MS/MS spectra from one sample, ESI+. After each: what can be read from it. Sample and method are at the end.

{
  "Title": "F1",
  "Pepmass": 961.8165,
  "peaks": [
  {"Mz": 961.803, "intensity": 100.0, "annotation": "C61H110NaO6+ precursor"},
  {"Mz": 661.539, "intensity": 21.8},
  {"Mz": 604.545, "intensity": 19.0},
  {"Mz": 603.529, "intensity": 14.1},
  {"Mz": 662.546, "intensity": 14.1},
  {"Mz": 339.281, "intensity": 10.6, "annotation": "C19H40NaO3+"},
  {"Mz": 667.461, "intensity": 9.2},
  {"Mz": 822.213, "intensity": 9.2},
  {"Mz": 757.555, "intensity": 8.8},
  {"Mz": 960.182, "intensity": 8.8},
  {"Mz": 589.496, "intensity": 8.5, "annotation": "C39H66NaO2+"},
  {"Mz": 792.819, "intensity": 8.5},
  {"Mz": 159.136, "intensity": 8.1, "annotation": "C9H19O2+"},
  {"Mz": 323.243, "intensity": 8.1, "annotation": "C16H35O6+"},
  {"Mz": 380.781, "intensity": 8.1},
  {"Mz": 957.190, "intensity": 8.1},
  {"Mz": 295.225, "intensity": 7.7},
  {"Mz": 289.236, "intensity": 7.4, "annotation": "C16H33O4+"},
  {"Mz": 924.818, "intensity": 7.4},
  {"Mz": 150.143, "intensity": 7.0},
  {"Mz": 233.180, "intensity": 7.0},
  {"Mz": 269.869, "intensity": 7.0},
  {"Mz": 175.134, "intensity": 6.7},
  {"Mz": 184.883, "intensity": 6.7},
  {"Mz": 205.195, "intensity": 6.7, "annotation": "C15H25+"},
  {"Mz": 231.190, "intensity": 6.7},
  {"Mz": 261.078, "intensity": 6.7},
  {"Mz": 278.209, "intensity": 6.7},
  {"Mz": 445.309, "intensity": 6.7},
  {"Mz": 707.476, "intensity": 6.7},
  {"Mz": 887.783, "intensity": 6.3},
  {"Mz": 958.208, "intensity": 6.3},
  {"Mz": 959.648, "intensity": 6.3},
  {"Mz": 957.677, "intensity": 6.0},
  {"Mz": 940.832, "intensity": 5.6},
  {"Mz": 959.794, "intensity": 5.6}
]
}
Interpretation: Tentative composition C61H110NaO6+. Retention 9.6 min.

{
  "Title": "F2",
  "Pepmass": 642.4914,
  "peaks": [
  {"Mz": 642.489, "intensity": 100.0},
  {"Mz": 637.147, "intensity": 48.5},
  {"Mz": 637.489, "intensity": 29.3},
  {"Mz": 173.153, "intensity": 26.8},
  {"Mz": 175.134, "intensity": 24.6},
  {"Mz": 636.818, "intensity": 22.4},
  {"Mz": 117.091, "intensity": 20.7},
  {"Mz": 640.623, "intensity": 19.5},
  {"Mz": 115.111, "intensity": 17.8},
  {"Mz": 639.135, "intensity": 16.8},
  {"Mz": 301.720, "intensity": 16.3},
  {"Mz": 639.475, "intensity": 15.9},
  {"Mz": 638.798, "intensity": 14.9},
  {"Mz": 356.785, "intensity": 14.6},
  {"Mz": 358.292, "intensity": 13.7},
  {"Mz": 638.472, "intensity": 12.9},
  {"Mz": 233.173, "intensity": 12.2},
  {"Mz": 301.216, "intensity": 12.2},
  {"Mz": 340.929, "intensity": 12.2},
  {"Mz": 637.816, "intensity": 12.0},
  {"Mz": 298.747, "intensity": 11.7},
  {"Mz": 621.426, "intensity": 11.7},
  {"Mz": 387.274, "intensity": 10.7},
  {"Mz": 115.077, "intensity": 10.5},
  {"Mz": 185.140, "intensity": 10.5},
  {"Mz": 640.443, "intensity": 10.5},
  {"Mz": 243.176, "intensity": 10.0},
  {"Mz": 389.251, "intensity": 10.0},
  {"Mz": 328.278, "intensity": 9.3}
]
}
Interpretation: Tentative composition C36H68NO8+. This ion alone may not settle the call. Retention 8.3 min.

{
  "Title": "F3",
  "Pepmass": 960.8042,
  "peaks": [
  {"Mz": 960.791, "intensity": 100.0, "annotation": "C62H106NO6+ precursor"},
  {"Mz": 659.518, "intensity": 22.6, "annotation": "C41H71O6+"},
  {"Mz": 321.236, "intensity": 16.2},
  {"Mz": 339.288, "intensity": 13.5, "annotation": "C21H39O3+"},
  {"Mz": 958.212, "intensity": 12.3},
  {"Mz": 660.523, "intensity": 11.8, "annotation": "C40H70NO6+"},
  {"Mz": 662.531, "intensity": 11.8, "annotation": "C40H72NO6+"},
  {"Mz": 661.532, "intensity": 11.5, "annotation": "C41H73O6+"},
  {"Mz": 957.702, "intensity": 8.6},
  {"Mz": 265.257, "intensity": 6.9},
  {"Mz": 360.278, "intensity": 6.4},
  {"Mz": 623.190, "intensity": 6.4},
  {"Mz": 603.518, "intensity": 6.1},
  {"Mz": 185.136, "intensity": 5.9},
  {"Mz": 243.172, "intensity": 5.9, "annotation": "C17H23O+"},
  {"Mz": 379.284, "intensity": 5.9, "annotation": "C23H39O4+"},
  {"Mz": 301.206, "intensity": 5.7},
  {"Mz": 110.117, "intensity": 5.4},
  {"Mz": 139.115, "intensity": 5.4},
  {"Mz": 273.093, "intensity": 5.4},
  {"Mz": 507.268, "intensity": 5.4},
  {"Mz": 959.190, "intensity": 5.4},
  {"Mz": 266.253, "intensity": 5.2},
  {"Mz": 337.272, "intensity": 5.2, "annotation": "C21H37O3+"},
  {"Mz": 338.277, "intensity": 5.2},
  {"Mz": 660.464, "intensity": 5.2},
  {"Mz": 886.786, "intensity": 5.2},
  {"Mz": 949.995, "intensity": 5.2},
  {"Mz": 135.117, "intensity": 4.9, "annotation": "C10H15+"},
  {"Mz": 311.296, "intensity": 4.9, "annotation": "C20H39O2+"},
  {"Mz": 361.267, "intensity": 4.9},
  {"Mz": 596.876, "intensity": 4.9},
  {"Mz": 123.119, "intensity": 4.7},
  {"Mz": 149.135, "intensity": 4.7},
  {"Mz": 211.064, "intensity": 4.7},
  {"Mz": 322.250, "intensity": 4.7, "annotation": "C23H32N+"}
]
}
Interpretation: Tentative composition C62H106NO6+. Estimated probability 0.58. Retention 7.6 min.

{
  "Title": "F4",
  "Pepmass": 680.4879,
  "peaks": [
  {"Mz": 663.449, "intensity": 100.0, "annotation": "C42H64O4P+ (loss of NH3)"},
  {"Mz": 383.141, "intensity": 41.4, "annotation": "C22H24O4P+"},
  {"Mz": 365.135, "intensity": 33.7},
  {"Mz": 439.203, "intensity": 31.8, "annotation": "C26H32O4P+"},
  {"Mz": 337.103, "intensity": 28.7},
  {"Mz": 115.111, "intensity": 26.4, "annotation": "C7H15O+"},
  {"Mz": 384.148, "intensity": 24.9},
  {"Mz": 327.079, "intensity": 24.5},
  {"Mz": 495.267, "intensity": 23.8, "annotation": "C30H40O4P+"},
  {"Mz": 366.140, "intensity": 23.4},
  {"Mz": 664.458, "intensity": 23.0},
  {"Mz": 175.131, "intensity": 22.2},
  {"Mz": 231.192, "intensity": 19.2},
  {"Mz": 496.266, "intensity": 17.6},
  {"Mz": 251.046, "intensity": 14.6},
  {"Mz": 440.208, "intensity": 14.2},
  {"Mz": 117.090, "intensity": 11.5},
  {"Mz": 290.229, "intensity": 11.1},
  {"Mz": 328.764, "intensity": 11.1},
  {"Mz": 338.108, "intensity": 11.1},
  {"Mz": 665.464, "intensity": 11.1},
  {"Mz": 302.207, "intensity": 10.7},
  {"Mz": 405.322, "intensity": 10.3},
  {"Mz": 289.232, "intensity": 10.0},
  {"Mz": 343.969, "intensity": 10.0},
  {"Mz": 550.797, "intensity": 10.0},
  {"Mz": 92.055, "intensity": 9.6},
  {"Mz": 353.081, "intensity": 8.8},
  {"Mz": 394.075, "intensity": 8.8},
  {"Mz": 157.129, "intensity": 8.4},
  {"Mz": 191.164, "intensity": 8.4},
  {"Mz": 269.715, "intensity": 8.4},
  {"Mz": 298.734, "intensity": 8.4},
  {"Mz": 307.107, "intensity": 8.4},
  {"Mz": 335.245, "intensity": 8.4},
  {"Mz": 357.273, "intensity": 8.4}
]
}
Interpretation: Likely Tris(2,4-di-tert-butylphenyl)phosphate, CC(C)(C)c1ccc(OP(=O)(Oc2ccc(C(C)(C)C)cc2C(C)(C)C)Oc2ccc(C(C)(C)C)cc2C(C)(C)C)c(C(C)(C)C)c1 (C42H63O4P, [M+NH4]+). Estimated probability 0.76. Retention 9.5 min.
Ranked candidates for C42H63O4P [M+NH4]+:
- Tris(2,4-di-tert-butylphenyl)phosphate, CC(C)(C)c1ccc(OP(=O)(Oc2ccc(C(C)(C)C)cc2C(C)(C)C)Oc2ccc(C(C)(C)C)cc2C(C)(C)C)c(C(C)(C)C)c1 76%
- none of these 24%

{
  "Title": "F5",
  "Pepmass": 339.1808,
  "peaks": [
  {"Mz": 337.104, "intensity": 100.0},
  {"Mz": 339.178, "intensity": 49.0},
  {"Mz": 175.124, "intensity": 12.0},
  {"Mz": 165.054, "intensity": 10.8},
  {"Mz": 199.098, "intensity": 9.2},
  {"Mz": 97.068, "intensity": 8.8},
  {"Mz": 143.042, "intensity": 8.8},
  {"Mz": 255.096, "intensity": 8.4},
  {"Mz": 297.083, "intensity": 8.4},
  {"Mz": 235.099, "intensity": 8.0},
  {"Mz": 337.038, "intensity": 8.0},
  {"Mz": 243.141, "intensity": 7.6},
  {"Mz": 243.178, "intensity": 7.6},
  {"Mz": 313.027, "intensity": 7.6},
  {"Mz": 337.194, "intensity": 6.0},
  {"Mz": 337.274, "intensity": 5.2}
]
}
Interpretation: Tentative composition C16H28NaO6+. This ion alone may not settle the call. Some main peaks are unassigned, so the spectrum may be mixed. Retention 4.5 min.

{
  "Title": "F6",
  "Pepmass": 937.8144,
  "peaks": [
  {"Mz": 601.517, "intensity": 100.0, "annotation": "C39H69O4+"},
  {"Mz": 883.773, "intensity": 53.5, "annotation": "C57H103O6+ (loss of C4H6)"},
  {"Mz": 603.530, "intensity": 47.2, "annotation": "C39H71O4+"},
  {"Mz": 884.780, "intensity": 42.4},
  {"Mz": 602.523, "intensity": 35.4},
  {"Mz": 604.535, "intensity": 24.7},
  {"Mz": 339.291, "intensity": 21.5, "annotation": "C21H39O3+"},
  {"Mz": 885.797, "intensity": 17.7},
  {"Mz": 123.119, "intensity": 14.6},
  {"Mz": 901.788, "intensity": 14.2, "annotation": "C61H105O4+ (loss of 2 H2O)"},
  {"Mz": 245.225, "intensity": 12.8, "annotation": "C18H29+"},
  {"Mz": 263.241, "intensity": 11.1},
  {"Mz": 640.571, "intensity": 11.1},
  {"Mz": 937.801, "intensity": 10.8},
  {"Mz": 340.294, "intensity": 10.1},
  {"Mz": 619.524, "intensity": 10.1, "annotation": "C39H71O5+"},
  {"Mz": 605.542, "intensity": 9.7},
  {"Mz": 919.805, "intensity": 9.4, "annotation": "C61H107O5+ (loss of H2O)"},
  {"Mz": 359.931, "intensity": 9.0},
  {"Mz": 620.521, "intensity": 9.0},
  {"Mz": 109.102, "intensity": 8.7, "annotation": "C8H13+"},
  {"Mz": 865.762, "intensity": 8.7, "annotation": "C57H101O5+ (loss of C4H8O)"},
  {"Mz": 232.178, "intensity": 8.3},
  {"Mz": 289.260, "intensity": 8.3},
  {"Mz": 117.095, "intensity": 8.0},
  {"Mz": 139.118, "intensity": 7.6},
  {"Mz": 249.233, "intensity": 7.6},
  {"Mz": 377.341, "intensity": 7.6, "annotation": "C25H45O2+"},
  {"Mz": 392.285, "intensity": 7.6},
  {"Mz": 95.082, "intensity": 7.3},
  {"Mz": 135.113, "intensity": 7.3},
  {"Mz": 173.156, "intensity": 7.3},
  {"Mz": 197.195, "intensity": 7.3},
  {"Mz": 375.377, "intensity": 7.3},
  {"Mz": 438.339, "intensity": 7.3},
  {"Mz": 119.084, "intensity": 6.9, "annotation": "C9H11+"}
]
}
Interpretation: Likely formula C61H108O6 ([M+H]+, ion C61H109O6+). Likely class: Glycerolipids. Estimated probability 0.75. Retention 7.6 min.

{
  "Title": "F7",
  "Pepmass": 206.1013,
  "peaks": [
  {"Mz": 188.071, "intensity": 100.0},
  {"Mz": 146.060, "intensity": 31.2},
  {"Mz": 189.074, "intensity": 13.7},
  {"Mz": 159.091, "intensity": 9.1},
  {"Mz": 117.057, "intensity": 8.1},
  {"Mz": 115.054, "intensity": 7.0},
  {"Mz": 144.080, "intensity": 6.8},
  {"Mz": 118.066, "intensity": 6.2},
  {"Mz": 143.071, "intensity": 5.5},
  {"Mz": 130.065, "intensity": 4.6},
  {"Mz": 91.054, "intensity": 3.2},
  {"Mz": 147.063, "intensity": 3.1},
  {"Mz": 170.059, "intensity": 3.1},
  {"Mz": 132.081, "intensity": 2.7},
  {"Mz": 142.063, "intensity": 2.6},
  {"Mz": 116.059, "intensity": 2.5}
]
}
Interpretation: Likely Tryptophan, NC(Cc1c[nH]c2ccccc12)C(=O)O (C11H12N2O2, [M+H]+). Likely class: Indoles and derivatives. What was isolated is the M+1 isotope of that ion. Estimated probability 0.74. Retention 1.1 min.

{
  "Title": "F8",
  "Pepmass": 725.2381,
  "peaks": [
  {"Mz": 419.134, "intensity": 100.0},
  {"Mz": 389.088, "intensity": 68.7},
  {"Mz": 725.232, "intensity": 43.1, "annotation": "C33H41O18+ precursor"},
  {"Mz": 420.138, "intensity": 24.6},
  {"Mz": 361.091, "intensity": 20.9},
  {"Mz": 390.091, "intensity": 18.4},
  {"Mz": 421.137, "intensity": 11.6},
  {"Mz": 371.077, "intensity": 11.0},
  {"Mz": 343.081, "intensity": 10.2},
  {"Mz": 362.095, "intensity": 10.0},
  {"Mz": 404.114, "intensity": 7.6},
  {"Mz": 391.094, "intensity": 6.4},
  {"Mz": 527.314, "intensity": 4.8},
  {"Mz": 405.111, "intensity": 4.5, "annotation": "C20H21O9+"},
  {"Mz": 131.086, "intensity": 4.4, "annotation": "C10H11+"},
  {"Mz": 150.087, "intensity": 4.2},
  {"Mz": 375.061, "intensity": 4.1},
  {"Mz": 397.234, "intensity": 4.0},
  {"Mz": 566.000, "intensity": 4.0},
  {"Mz": 328.053, "intensity": 3.8},
  {"Mz": 358.816, "intensity": 3.8},
  {"Mz": 679.576, "intensity": 3.8},
  {"Mz": 281.162, "intensity": 3.7},
  {"Mz": 321.181, "intensity": 3.7},
  {"Mz": 325.073, "intensity": 3.7},
  {"Mz": 325.158, "intensity": 3.7},
  {"Mz": 372.079, "intensity": 3.7},
  {"Mz": 373.057, "intensity": 3.7},
  {"Mz": 672.273, "intensity": 3.7},
  {"Mz": 144.090, "intensity": 3.5},
  {"Mz": 289.183, "intensity": 3.5},
  {"Mz": 335.217, "intensity": 3.5},
  {"Mz": 374.071, "intensity": 3.5},
  {"Mz": 217.082, "intensity": 3.4},
  {"Mz": 349.139, "intensity": 3.4},
  {"Mz": 351.729, "intensity": 3.4}
]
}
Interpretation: [M+H]+ of C33H40O18; a weak lead is Natsudaidain 3-(4-O-3-hydroxy-3-methylglutaroylglucoside), COc1ccc(-c2oc3c(OC)c(OC)c(OC)c(OC)c3c(=O)c2OC2OC(CO)C(OC(=O)CC(C)(O)CC(=O)O)C(O)C2O)cc1OC or something close to it. Likely class: Flavonoids. Estimated probability 0.52. Retention 3.9 min.
Ranked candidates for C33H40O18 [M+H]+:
- Natsudaidain 3-(4-O-3-hydroxy-3-methylglutaroylglucoside), COc1ccc(-c2oc3c(OC)c(OC)c(OC)c(OC)c3c(=O)c2OC2OC(CO)C(OC(=O)CC(C)(O)CC(=O)O)C(O)C2O)cc1OC 43%
- COc1ccc(-c2oc3c(OC)c(OC)c(OC)c(OC)c3c(=O)c2OC2OC(COC(=O)CC(C)(O)CC(=O)O)C(O)C(O)C2O)cc1OC 36%
- none of these 21%

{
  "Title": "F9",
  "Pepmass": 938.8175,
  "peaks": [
  {"Mz": 601.513, "intensity": 100.0, "annotation": "C39H69O4+"},
  {"Mz": 602.520, "intensity": 70.7},
  {"Mz": 883.776, "intensity": 60.4, "annotation": "C57H103O6+ (loss of C3H5N)"},
  {"Mz": 604.534, "intensity": 47.1},
  {"Mz": 884.775, "intensity": 26.9, "annotation": "C60H102NO3+ (loss of 3 H2O)"},
  {"Mz": 109.103, "intensity": 23.6},
  {"Mz": 603.536, "intensity": 22.7, "annotation": "C39H71O4+"},
  {"Mz": 553.278, "intensity": 17.8},
  {"Mz": 247.243, "intensity": 15.7, "annotation": "C18H31+"},
  {"Mz": 605.542, "intensity": 15.3, "annotation": "C39H73O4+"},
  {"Mz": 135.120, "intensity": 14.9},
  {"Mz": 125.137, "intensity": 12.4},
  {"Mz": 283.266, "intensity": 12.4},
  {"Mz": 621.544, "intensity": 12.0, "annotation": "C39H73O5+"},
  {"Mz": 264.248, "intensity": 11.6},
  {"Mz": 339.287, "intensity": 11.6, "annotation": "C21H39O3+"},
  {"Mz": 919.799, "intensity": 11.2},
  {"Mz": 121.099, "intensity": 10.7, "annotation": "C9H13+"},
  {"Mz": 901.797, "intensity": 10.7},
  {"Mz": 95.092, "intensity": 10.3},
  {"Mz": 177.055, "intensity": 10.3, "annotation": "C10H9O3+"},
  {"Mz": 885.769, "intensity": 10.3, "annotation": "C60H101O4+ (loss of 2 H2O + NH3)"},
  {"Mz": 619.528, "intensity": 9.9, "annotation": "C39H71O5+"},
  {"Mz": 814.343, "intensity": 9.9},
  {"Mz": 865.755, "intensity": 9.9, "annotation": "C57H101O5+ (loss of C3H7NO)"},
  {"Mz": 151.146, "intensity": 9.5, "annotation": "C11H19+"},
  {"Mz": 933.783, "intensity": 9.5},
  {"Mz": 301.189, "intensity": 9.1},
  {"Mz": 145.101, "intensity": 8.7, "annotation": "C11H13+"},
  {"Mz": 163.149, "intensity": 8.7},
  {"Mz": 284.268, "intensity": 8.7},
  {"Mz": 656.541, "intensity": 8.7},
  {"Mz": 115.111, "intensity": 8.3, "annotation": "C7H15O+"},
  {"Mz": 161.127, "intensity": 8.3},
  {"Mz": 307.153, "intensity": 8.3, "annotation": "C17H23O5+"},
  {"Mz": 377.209, "intensity": 8.3, "annotation": "C25H29O3+"}
]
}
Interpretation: Tentative composition C60H108NO6+. Estimated probability 0.82. Retention 7.5 min.

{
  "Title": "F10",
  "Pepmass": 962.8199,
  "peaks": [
  {"Mz": 962.809, "intensity": 100.0, "annotation": "C62H108NO6+ precursor"},
  {"Mz": 661.535, "intensity": 22.0, "annotation": "C41H73O6+"},
  {"Mz": 662.541, "intensity": 11.8, "annotation": "C44H72NO3+"},
  {"Mz": 339.285, "intensity": 10.1, "annotation": "C21H39O3+"},
  {"Mz": 663.547, "intensity": 9.2, "annotation": "C41H75O6+"},
  {"Mz": 323.255, "intensity": 8.2, "annotation": "C20H35O3+"},
  {"Mz": 604.538, "intensity": 6.8, "annotation": "C42H70NO+"},
  {"Mz": 340.299, "intensity": 6.2, "annotation": "C24H38N+"},
  {"Mz": 109.102, "intensity": 5.3, "annotation": "C8H13+"},
  {"Mz": 958.711, "intensity": 5.0},
  {"Mz": 605.550, "intensity": 4.6, "annotation": "C39H73O4+"},
  {"Mz": 960.805, "intensity": 4.3},
  {"Mz": 247.241, "intensity": 4.2, "annotation": "C18H31+"},
  {"Mz": 173.172, "intensity": 3.7},
  {"Mz": 125.092, "intensity": 3.6},
  {"Mz": 181.153, "intensity": 3.6},
  {"Mz": 182.163, "intensity": 3.5},
  {"Mz": 813.090, "intensity": 3.5},
  {"Mz": 911.127, "intensity": 3.5},
  {"Mz": 163.149, "intensity": 3.3, "annotation": "C12H19+"},
  {"Mz": 209.196, "intensity": 3.3},
  {"Mz": 265.252, "intensity": 3.3, "annotation": "C18H33O+"},
  {"Mz": 664.568, "intensity": 3.3, "annotation": "C44H74NO3+"},
  {"Mz": 135.113, "intensity": 3.2},
  {"Mz": 137.129, "intensity": 3.2},
  {"Mz": 116.115, "intensity": 3.0},
  {"Mz": 121.098, "intensity": 3.0},
  {"Mz": 171.135, "intensity": 3.0},
  {"Mz": 272.207, "intensity": 3.0},
  {"Mz": 339.188, "intensity": 3.0},
  {"Mz": 472.899, "intensity": 3.0},
  {"Mz": 959.794, "intensity": 3.0},
  {"Mz": 960.195, "intensity": 3.0},
  {"Mz": 95.090, "intensity": 2.9},
  {"Mz": 111.112, "intensity": 2.9},
  {"Mz": 149.134, "intensity": 2.9}
]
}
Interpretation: Tentative composition C62H108NO6+. Estimated probability 0.58. Retention 9.6 min.

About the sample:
Sample origin: Homo sapiens
Acquired on: maXis
Material: skin swab
Title: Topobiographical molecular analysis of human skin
